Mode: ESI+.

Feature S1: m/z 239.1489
strong (>30%): 89.0598 [C4H9O2+ (C6H14O4 lost)] 133.0856 [C6H13O3+ (C4H10O3 lost)]
medium (5-30%): 84.9596 121.0740 173.7902 239.1477 [precursor]
Call: [M+H]+ of C10H22O6; best candidate, uncertain: pentaethylene glycol, OCCOCCOCCOCCOCCO. Retention time: 46 s.
Structure candidates for C10H22O6 [M+H]+, most likely first: pentaethylene glycol, OCCOCCOCCOCCOCCO, p=65%; other, p=35%

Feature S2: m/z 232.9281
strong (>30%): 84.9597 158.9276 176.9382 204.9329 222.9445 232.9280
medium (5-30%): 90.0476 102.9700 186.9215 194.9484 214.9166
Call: Reads as inorganic or metal-containing ion. Retention time: 56 s.

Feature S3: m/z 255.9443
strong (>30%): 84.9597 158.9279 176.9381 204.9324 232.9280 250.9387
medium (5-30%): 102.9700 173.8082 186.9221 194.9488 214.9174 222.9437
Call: Reads as inorganic or metal-containing ion. Retention time: 285 s.

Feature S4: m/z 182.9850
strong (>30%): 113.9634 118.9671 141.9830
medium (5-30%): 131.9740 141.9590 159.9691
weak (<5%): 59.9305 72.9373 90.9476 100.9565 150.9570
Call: Reads as inorganic or metal-containing ion. Retention time: 480 s.

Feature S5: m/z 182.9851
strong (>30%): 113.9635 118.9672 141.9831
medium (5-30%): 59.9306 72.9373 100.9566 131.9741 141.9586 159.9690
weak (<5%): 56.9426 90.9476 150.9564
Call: Reads as inorganic or metal-containing ion. Retention time: 521 s.

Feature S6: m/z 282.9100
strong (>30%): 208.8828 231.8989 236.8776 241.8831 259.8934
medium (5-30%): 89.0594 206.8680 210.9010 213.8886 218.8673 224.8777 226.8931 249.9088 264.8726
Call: Reads as inorganic or metal-containing ion. Retention time: 627 s.

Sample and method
Instrument: Q Exactive
Study design: Antibiotic and other drug tablets bought from no-prescription online pharmacies were analysed by untargeted LC-MS/MS to check the claimed active ingredient and detect analogs, adulterants and contaminants. Each pill was extracted and measured in three replicate injections, with methanol blanks and QC mixes.
Method: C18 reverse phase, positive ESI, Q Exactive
Run type: pooled QC
Project: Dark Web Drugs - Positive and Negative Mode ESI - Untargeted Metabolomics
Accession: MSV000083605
